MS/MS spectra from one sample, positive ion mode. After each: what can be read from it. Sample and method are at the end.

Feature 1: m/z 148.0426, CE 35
pic 84.045 intensité 1000 [C4H6NO+ (loss of CH4OS)]
pic 102.055 intensité 295 [C4H8NO2+ (loss of CH2S)]
pic 130.050 intensité 214
pic 74.007 intensité 89 [C2H4NS+ (loss of C3H6O2)]
pic 120.012 intensité 71 [C3H6NO2S+ (loss of C2H4)]
pic 148.043 intensité 68 [precursor]
pic 56.050 intensité 28
pic 121.029 intensité 25
pic 102.001 intensité 22
pic 85.048 intensité 22
pic 85.029 intensité 20
ID: Tentative composition C5H10NO2S+. The spectrum may be mixed. Observed at 5.4 min.

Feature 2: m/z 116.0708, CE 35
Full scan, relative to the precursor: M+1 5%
pic 70.066 intensité 1000 [C4H8N+ (loss of CH2O2)]
pic 116.071 intensité 311 [precursor]
pic 71.069 intensité 24
ID: [M+H]+ of C5H9NO2; a weak lead is Proline, O=C(O)C1CCCN1 or something close to it. Likely class: Carboxylic acids and derivatives. Observed at 5.4 min.
Candidates for C5H9NO2 [M+H]+, with the chance of each: Proline, O=C(O)C1CCCN1: 23%; none of these: 77%

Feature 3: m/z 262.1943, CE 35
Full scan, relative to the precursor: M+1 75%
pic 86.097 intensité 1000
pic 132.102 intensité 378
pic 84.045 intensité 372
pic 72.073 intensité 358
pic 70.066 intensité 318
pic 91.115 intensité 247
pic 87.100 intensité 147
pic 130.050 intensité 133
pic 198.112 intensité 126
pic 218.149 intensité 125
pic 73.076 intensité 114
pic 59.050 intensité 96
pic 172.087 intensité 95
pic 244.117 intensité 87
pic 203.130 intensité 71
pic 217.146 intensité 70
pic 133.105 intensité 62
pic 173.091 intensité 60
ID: By mass alone: 86.097 C5H12N+. Observed at 5.5 min.

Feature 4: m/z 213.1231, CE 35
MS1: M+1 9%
pic 70.066 intensité 1000 [C4H8N+ (loss of C6H9NO3)]
pic 213.123 intensité 363 [precursor]
pic 116.071 intensité 243 [C5H10NO2+ (loss of C5H7NO)]
pic 90.092 intensité 114 [C4H12NO+ (loss of C6H5NO2)]
pic 123.011 intensité 74
pic 72.082 intensité 60 [C4H10N+ (loss of C6H7NO3)]
pic 141.000 intensité 37
pic 88.076 intensité 32
pic 110.071 intensité 32
pic 168.068 intensité 31
pic 158.027 intensité 25
ID: [M+H]+ of C10H16N2O3; a weak lead is Pro-Pro, O=C(O)C1CCCN1C(=O)C1CCCN1 or something close to it. Likely class: Carboxylic acids and derivatives. Observed at 5.1 min.
Candidates for C10H16N2O3 [M+H]+, with the chance of each: Pro-Pro, O=C(O)C1CCCN1C(=O)C1CCCN1: 59%; none of these: 41%

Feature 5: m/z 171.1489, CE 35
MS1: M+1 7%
pic 171.149 intensité 1000 [precursor]
pic 89.071 intensité 806 [C3H9N2O+ (loss of C6H10)]
pic 72.045 intensité 664 [C3H6NO+ (loss of C6H13N)]
pic 125.107 intensité 464 [C7H13N2+ (loss of C2H6O)]
pic 83.086 intensité 215 [C6H11+ (loss of C3H8N2O)]
pic 69.071 intensité 80 [C5H9+ (loss of C4H10N2O)]
pic 126.092 intensité 77 [C7H12NO+ (loss of C2H7N)]
pic 55.055 intensité 74 [C4H7+ (loss of C5H12N2O)]
pic 142.086 intensité 66
pic 114.091 intensité 65 [C6H12NO+ (loss of C3H7N)]
pic 154.086 intensité 64
pic 108.081 intensité 40 [C7H10N+ (loss of C2H9NO)]
pic 130.050 intensité 33
pic 153.102 intensité 33
pic 70.066 intensité 30
pic 84.045 intensité 19
pic 126.111 intensité 17
ID: [M+H]+ of C9H18N2O; a weak lead is 3-Cyclohexyl-1,1-dimethylurea, CN(C)C(=O)NC1CCCCC1 or something close to it. Observed at 6.0 min.
Candidates for C9H18N2O [M+H]+, with the chance of each: 3-Cyclohexyl-1,1-dimethylurea, CN(C)C(=O)NC1CCCCC1: 31%; none of these: 69%

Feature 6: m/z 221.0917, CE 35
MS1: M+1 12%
pic 175.087 intensité 1000 [C10H11N2O+ (loss of CH2O2)]
pic 158.060 intensité 481 [C10H8NO+ (loss of CH5NO2)]
pic 130.065 intensité 226 [C9H8N+ (loss of C2H5NO3)]
pic 221.092 intensité 183 [precursor]
pic 157.076 intensité 136 [C10H9N2+ (loss of CH2O2 + H2O)]
pic 132.044 intensité 124 [C8H6NO+ (loss of C3H7NO2)]
pic 176.090 intensité 58
pic 74.061 intensité 37
pic 204.066 intensité 31
pic 87.045 intensité 24
pic 84.045 intensité 24
pic 159.063 intensité 21
pic 93.065 intensité 20
ID: [M+H]+ of C11H12N2O3; best candidate, uncertain: Oxindolylalanine, NC(CC1C(=O)Nc2ccccc21)C(=O)O. Likely class: Indoles and derivatives. Observed at 5.2 min.
Candidates for C11H12N2O3 [M+H]+, with the chance of each: Oxindolylalanine, NC(CC1C(=O)Nc2ccccc21)C(=O)O: 64%; O=C(O)C1CC2c3ccccc3NOC2N1: 4%; 2-(3-amino-2-oxo-3,4-dihydro-1H-quinolin-4-yl)acetic acid, NC1C(=O)Nc2ccccc2C1CC(=O)O: 4%; O=C(O)C1CC2(O)c3ccccc3NC2N1: 3%; none of these: 25%

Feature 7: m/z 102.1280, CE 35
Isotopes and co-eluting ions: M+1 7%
pic 102.128 intensité 1000 [precursor]
pic 74.097 intensité 126 [C4H12N+ (loss of C2H4)]
pic 58.066 intensité 42 [C3H8N+ (loss of C3H8)]
pic 72.082 intensité 17 [C4H10N+ (loss of C2H6)]
pic 74.007 intensité 12
pic 84.045 intensité 11
pic 56.050 intensité 10
pic 74.061 intensité 7
ID: Likely Triethylamine, CCN(CC)CC (C6H15N, [M+H]+). Likely class: Organonitrogen compounds. Observed at 5.6 min.
Candidates for C6H15N [M+H]+, with the chance of each: Triethylamine, CCN(CC)CC: 77%; none of these: 23%

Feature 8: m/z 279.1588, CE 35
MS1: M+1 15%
pic 149.023 intensité 1000 [C8H5O3+ (loss of C8H18O)]
pic 57.071 intensité 60 [C4H9+]
pic 150.027 intensité 43
pic 59.050 intensité 23
ID: [M+H]+ of C16H22O4; a weak lead is Dibutyl phthalate, CCCCOC(=O)c1ccccc1C(=O)OCCCC or something close to it. Likely class: Benzene and substituted derivatives. Observed at 5.3 min.
Candidates for C16H22O4 [M+H]+, with the chance of each: Dibutyl phthalate, CCCCOC(=O)c1ccccc1C(=O)OCCCC: 55%; Diisobutyl phthalate, CC(C)COC(=O)c1ccccc1C(=O)OCC(C)C: 11%; none of these: 34%

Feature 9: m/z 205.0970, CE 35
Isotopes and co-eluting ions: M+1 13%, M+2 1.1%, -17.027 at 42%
pic 188.071 intensité 1000 [C11H10NO2+ (loss of NH3)]
pic 146.060 intensité 671 [C9H8NO+ (loss of C2H5NO)]
pic 144.081 intensité 125 [C10H10N+ (loss of CH3NO2)]
pic 159.091 intensité 88 [C10H11N2+ tryptophan immonium]
pic 118.065 intensité 78 [C8H8N+ (loss of C3H5NO2)]
pic 189.074 intensité 72
pic 149.023 intensité 66
pic 170.060 intensité 50 [C11H8NO+ (loss of H2O + NH3)]
pic 147.064 intensité 39
pic 132.081 intensité 39
ID: Likely Tryptophan, NC(Cc1c[nH]c2ccccc12)C(=O)O (C11H12N2O2, [M+H]+). Likely class: Indoles and derivatives. Observed at 5.9 min.
Candidates for C11H12N2O2 [M+H]+, with the chance of each: Tryptophan, NC(Cc1c[nH]c2ccccc12)C(=O)O: 84%; none of these: 16%

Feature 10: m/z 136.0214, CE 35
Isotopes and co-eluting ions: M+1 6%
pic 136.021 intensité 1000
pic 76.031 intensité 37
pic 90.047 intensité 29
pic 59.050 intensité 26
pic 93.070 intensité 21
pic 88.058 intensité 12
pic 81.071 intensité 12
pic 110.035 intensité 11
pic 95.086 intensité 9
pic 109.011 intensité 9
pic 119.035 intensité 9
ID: Tentative composition C7H6NS+. This spectrum alone may not be enough to confirm it. Observed at 5.8 min.

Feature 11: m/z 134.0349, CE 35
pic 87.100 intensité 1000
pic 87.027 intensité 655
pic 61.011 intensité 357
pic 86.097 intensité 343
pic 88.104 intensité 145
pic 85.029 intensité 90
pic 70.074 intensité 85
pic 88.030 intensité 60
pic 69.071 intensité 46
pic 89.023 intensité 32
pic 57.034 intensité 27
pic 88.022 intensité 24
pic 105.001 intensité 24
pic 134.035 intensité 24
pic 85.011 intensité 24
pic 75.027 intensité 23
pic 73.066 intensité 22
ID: By mass alone: 85.029 C4H5O2+. The spectrum may be mixed. Observed at 5.5 min.

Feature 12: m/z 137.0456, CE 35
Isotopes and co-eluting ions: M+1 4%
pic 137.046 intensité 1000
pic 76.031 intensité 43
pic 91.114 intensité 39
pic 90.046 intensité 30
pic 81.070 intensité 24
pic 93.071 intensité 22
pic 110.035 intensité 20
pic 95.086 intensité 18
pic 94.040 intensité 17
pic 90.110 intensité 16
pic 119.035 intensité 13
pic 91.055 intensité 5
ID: Composition C5H5N4O+; not identified further. A better scan would help confirm this. Observed at 5.7 min.

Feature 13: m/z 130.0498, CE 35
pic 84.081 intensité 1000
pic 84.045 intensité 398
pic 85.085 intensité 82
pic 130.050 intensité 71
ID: C5H8NO3+; most likely C5H7NO3 as [M+H]+. No structure assigned. Much of the strong signal is not assigned to this ion. The spectrum may be mixed. Observed at 5.8 min.

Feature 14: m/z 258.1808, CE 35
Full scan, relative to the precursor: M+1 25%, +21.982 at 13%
pic 70.066 intensité 1000 [C4H8N+ (loss of C8H16N2O3)]
pic 89.108 intensité 403 [C4H13N2+ (loss of C8H11NO3)]
pic 215.139 intensité 302 [C10H19N2O3+ (loss of C2H5N)]
pic 170.081 intensité 198 [C8H12NO3+ (loss of C4H12N2)]
pic 84.081 intensité 160 [C5H10N+ (loss of C7H14N2O3)]
pic 201.123 intensité 143 [C9H17N2O3+ (loss of C3H7N)]
pic 172.097 intensité 110 [C8H14NO3+ (loss of C4H10N2)]
pic 72.082 intensité 101 [C4H10N+ (loss of C8H14N2O3)]
pic 98.097 intensité 74 [C6H12N+ (loss of C6H12N2O3)]
pic 258.181 intensité 58 [precursor]
pic 154.086 intensité 51 [C8H12NO2+ (loss of C4H12N2O)]
pic 216.143 intensité 34
pic 183.113 intensité 28
pic 101.024 intensité 28
pic 58.066 intensité 24
pic 90.111 intensité 20
pic 197.128 intensité 20
ID: Tentative composition C12H24N3O3+. Observed at 5.5 min.

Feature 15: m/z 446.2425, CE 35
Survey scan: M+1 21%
pic 244.165 intensité 1000
pic 70.066 intensité 705 [C4H8N+]
pic 147.113 intensité 357 [C6H15N2O2+]
pic 129.102 intensité 351 [C6H13N2O+]
pic 84.081 intensité 295 [C5H10N+]
pic 446.242 intensité 217 [precursor]
pic 226.155 intensité 197
pic 175.090 intensité 156 [C7H15N2OS+]
pic 130.086 intensité 150 [C6H12NO2+]
pic 104.053 intensité 145 [C4H10NS+]
pic 130.069 intensité 135 [C6H12NS+]
pic 101.108 intensité 81 [C5H13N2+]
pic 315.203 intensité 68
pic 245.168 intensité 61
pic 203.085 intensité 41 [C8H15N2O2S+]
pic 209.128 intensité 40
pic 56.050 intensité 37
pic 141.102 intensité 35
ID: C19H36N5O5S+; most likely C19H35N5O5S as [M+H]+. No structure assigned. Likely class: Polypeptides. Observed at 6.0 min.
Candidates for C19H35N5O5S [M+H]+, with the chance of each: CSCCC(N)C(=O)NC(C)C(=O)N1CCCC1C(=O)NC(CCCCN)C(=O)O (in silico): 23%; none of these: 77%

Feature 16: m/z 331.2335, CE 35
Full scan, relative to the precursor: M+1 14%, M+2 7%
pic 129.102 intensité 1000 [C6H13N2O+]
pic 84.081 intensité 998 [C5H10N+]
pic 86.097 intensité 166 [C5H12N+]
pic 331.233 intensité 154 [precursor]
pic 197.165 intensité 106 [C11H21N2O+ (loss of C4H10N2O3)]
pic 101.108 intensité 100 [C5H13N2+]
pic 118.086 intensité 80 [C5H12NO2+]
pic 242.186 intensité 64 [C12H24N3O2+ (loss of C3H7NO2)]
pic 224.175 intensité 48 [C12H22N3O+ (loss of C3H9NO3)]
pic 203.138 intensité 40
pic 85.085 intensité 30
pic 130.106 intensité 30
pic 225.158 intensité 23
pic 70.066 intensité 22
pic 214.191 intensité 21
pic 102.092 intensité 21
ID: [M+H]+ of C15H30N4O4; a weak lead is Lys-Ala-Leu, CC(C)CC(NC(=O)C(C)NC(=O)C(N)CCCCN)C(=O)O or something close to it. Likely class: Polypeptides. Observed at 5.7 min.
Candidates for C15H30N4O4 [M+H]+, with the chance of each: Lys-Ala-Ile, CCC(C)C(NC(=O)C(C)NC(=O)C(N)CCCCN)C(=O)O: 30%; Lys-Ala-Leu, CC(C)CC(NC(=O)C(C)NC(=O)C(N)CCCCN)C(=O)O: 12%; Lys-Ile-Ala, CCC(C)C(NC(=O)C(N)CCCCN)C(=O)NC(C)C(=O)O: 5%; none of these: 53%

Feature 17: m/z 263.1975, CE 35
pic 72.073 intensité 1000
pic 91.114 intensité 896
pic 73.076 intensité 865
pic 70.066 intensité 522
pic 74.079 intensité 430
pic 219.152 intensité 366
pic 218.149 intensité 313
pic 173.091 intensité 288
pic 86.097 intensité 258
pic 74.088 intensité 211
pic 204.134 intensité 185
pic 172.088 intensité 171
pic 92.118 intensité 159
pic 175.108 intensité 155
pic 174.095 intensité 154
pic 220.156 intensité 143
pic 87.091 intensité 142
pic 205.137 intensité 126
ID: By mass alone: 86.097 C5H12N+, 73.076 C3H9N2+. Observed at 5.5 min.

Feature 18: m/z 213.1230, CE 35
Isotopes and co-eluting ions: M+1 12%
pic 70.066 intensité 1000 [C4H8N+ (loss of C6H9NO3)]
pic 213.123 intensité 267 [precursor]
pic 116.071 intensité 207 [C5H10NO2+ (loss of C5H7NO)]
pic 90.092 intensité 182 [C4H12NO+ (loss of C6H5NO2)]
pic 123.011 intensité 135
pic 110.071 intensité 95
pic 72.081 intensité 86 [C4H10N+ (loss of C6H7NO3)]
pic 168.069 intensité 50
pic 141.000 intensité 48
pic 88.076 intensité 35
pic 58.066 intensité 26
pic 158.027 intensité 22
ID: [M+H]+ of C10H16N2O3; a weak lead is Pro-Pro, O=C(O)C1CCCN1C(=O)C1CCCN1 or something close to it. Likely class: Carboxylic acids and derivatives. Observed at 5.9 min.
Candidates for C10H16N2O3 [M+H]+, with the chance of each: Pro-Pro, O=C(O)C1CCCN1C(=O)C1CCCN1: 57%; none of these: 43%

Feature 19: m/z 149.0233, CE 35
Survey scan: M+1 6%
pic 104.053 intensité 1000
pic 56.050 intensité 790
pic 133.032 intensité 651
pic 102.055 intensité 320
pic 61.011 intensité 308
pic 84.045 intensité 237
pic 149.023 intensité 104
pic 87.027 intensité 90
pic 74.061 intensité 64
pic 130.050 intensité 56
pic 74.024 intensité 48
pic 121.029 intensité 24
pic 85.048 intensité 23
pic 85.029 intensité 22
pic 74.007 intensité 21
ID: Tentative composition C8H5O3+. Possibly formed in the source. Much of the strong signal is not assigned to this ion. Observed at 5.4 min.

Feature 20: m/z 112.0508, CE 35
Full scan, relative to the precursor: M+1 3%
pic 112.051 intensité 1000 [precursor]
pic 95.024 intensité 70 [C4H3N2O+ (loss of NH3)]
pic 95.061 intensité 61
pic 69.046 intensité 26 [C3H5N2+ (loss of HNCO)]
pic 83.061 intensité 15
pic 94.040 intensité 7 [C4H4N3+ (loss of H2O)]
ID: [M+H]+ of C4H5N3O; a weak lead is Cytosine, N=c1ccnc(O)[nH]1 or something close to it. Likely class: Diazines. Observed at 5.8 min.
Candidates for C4H5N3O [M+H]+, with the chance of each: Cytosine, N=c1ccnc(O)[nH]1: 39%; none of these: 61%

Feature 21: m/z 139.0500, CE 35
pic 139.050 intensité 1000 [precursor]
pic 122.071 intensité 858
pic 81.045 intensité 815 [C4H5N2+ (loss of C2H2O2)]
pic 121.040 intensité 675 [C6H5N2O+ (loss of H2O)]
pic 95.061 intensité 144 [C5H7N2+ (loss of CO2)]
pic 69.034 intensité 132 [C4H5O+ (loss of C2H2N2O)]
pic 91.114 intensité 102
pic 93.045 intensité 72 [C5H5N2+ (loss of CH2O2)]
pic 83.050 intensité 48
pic 121.101 intensité 40
pic 122.043 intensité 32
pic 69.071 intensité 30
pic 123.075 intensité 30
pic 93.071 intensité 24
ID: C6H7N2O2+; most likely C6H6N2O2 as [M+H]+. No structure assigned. The spectrum may be mixed. Observed at 5.3 min.

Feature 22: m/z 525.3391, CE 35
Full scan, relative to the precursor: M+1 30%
pic 341.218 intensité 1000
pic 70.066 intensité 592 [C4H8N+]
pic 244.165 intensité 584
pic 147.113 intensité 159 [C6H15N2O2+]
pic 129.102 intensité 125 [C6H13N2O+]
pic 157.133 intensité 114 [C8H17N2O+]
pic 226.155 intensité 105 [C9H18N6O+•]
pic 86.097 intensité 101 [C5H12N+]
pic 342.221 intensité 92
pic 84.081 intensité 85 [C5H10N+]
pic 126.055 intensité 72 [C6H8NO2+]
pic 525.339 intensité 55 [precursor]
pic 130.086 intensité 52 [C6H12NO2+]
pic 185.129 intensité 49 [C9H17N2O2+]
pic 98.061 intensité 48 [C5H8NO+]
pic 101.108 intensité 47 [C5H13N2+]
pic 195.113 intensité 47 [C10H15N2O2+]
pic 213.123 intensité 42 [C10H17N2O3+]
ID: C25H45N6O6+; most likely C25H44N6O6 as [M+H]+. No structure assigned. Likely class: Polypeptides. Observed at 5.8 min.
Candidates for C25H44N6O6 [M+H]+, with the chance of each: CCC(C)C(NC(=O)C(C)N)C(=O)N1CCCC1C(=O)N1CCCC1C(=O)NC(CCCCN)C(=O)O (in silico): 15%; CC(C)CC(NC(=O)C(C)N)C(=O)N1CCCC1C(=O)N1CCCC1C(=O)NC(CCCCN)C(=O)O (in silico): 9%; none of these: 76%

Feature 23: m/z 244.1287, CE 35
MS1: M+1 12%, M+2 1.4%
pic 70.066 intensité 1000 [C4H8N+ (loss of C6H10N2O4)]
pic 147.076 intensité 405 [C5H11N2O3+ (loss of C5H7NO)]
pic 244.129 intensité 261 [precursor]
pic 130.050 intensité 192 [C5H8NO3+ (loss of C5H10N2O)]
pic 110.071 intensité 67 [C5H8N3+ (loss of C5H10O4)]
pic 227.102 intensité 66
pic 84.045 intensité 63 [C4H6NO+ (loss of C6H12N2O3)]
pic 71.069 intensité 23
ID: Likely Pro-Gln, NC(=O)CCC(NC(=O)C1CCCN1)C(=O)O or a close isomer (C10H17N3O4, [M+H]+). Likely class: Carboxylic acids and derivatives. Observed at 5.7 min.
Candidates for C10H17N3O4 [M+H]+, with the chance of each: Pro-Gln, NC(=O)CCC(NC(=O)C1CCCN1)C(=O)O: 84%; none of these: 16%

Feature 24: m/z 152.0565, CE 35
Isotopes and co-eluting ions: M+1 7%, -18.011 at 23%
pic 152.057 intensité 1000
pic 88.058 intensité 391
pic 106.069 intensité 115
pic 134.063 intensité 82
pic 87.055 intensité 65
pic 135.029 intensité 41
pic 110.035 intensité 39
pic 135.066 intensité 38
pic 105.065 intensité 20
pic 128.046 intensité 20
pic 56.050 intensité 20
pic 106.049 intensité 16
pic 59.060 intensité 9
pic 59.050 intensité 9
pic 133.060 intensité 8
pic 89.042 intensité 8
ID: Tentative composition C5H6N5O+. This spectrum alone may not be enough to confirm it. Observed at 6.0 min.

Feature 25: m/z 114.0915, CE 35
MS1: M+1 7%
pic 114.092 intensité 1000 [precursor]
pic 79.055 intensité 50 [C6H7+ (loss of H2O + NH3)]
pic 96.081 intensité 39 [C6H10N+ (loss of H2O)]
pic 69.071 intensité 32 [C5H9+ (loss of CH3NO)]
pic 97.065 intensité 14 [C6H9O+ (loss of NH3)]
pic 70.066 intensité 7 [C4H8N+ (loss of C2H4O)]
pic 72.082 intensité 6 [C4H10N+ (loss of C2H2O)]
ID: Likely Caprolactam, OC1=NCCCCC1 (C6H11NO, [M+H]+). Observed at 6.1 min.
Candidates for C6H11NO [M+H]+, with the chance of each: Caprolactam, OC1=NCCCCC1: 72%; none of these: 28%

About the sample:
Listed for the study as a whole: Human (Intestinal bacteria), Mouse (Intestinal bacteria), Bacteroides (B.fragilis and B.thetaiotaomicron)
MS platform: Thermo Q-Exactive HF
Study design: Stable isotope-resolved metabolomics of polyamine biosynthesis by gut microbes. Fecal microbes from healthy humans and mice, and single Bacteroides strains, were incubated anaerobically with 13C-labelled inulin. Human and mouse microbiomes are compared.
Treatment: 13C-labelled inulin tracer
Method: HILIC-HRMS
Time: 24 h
Material: microbial cells
Project: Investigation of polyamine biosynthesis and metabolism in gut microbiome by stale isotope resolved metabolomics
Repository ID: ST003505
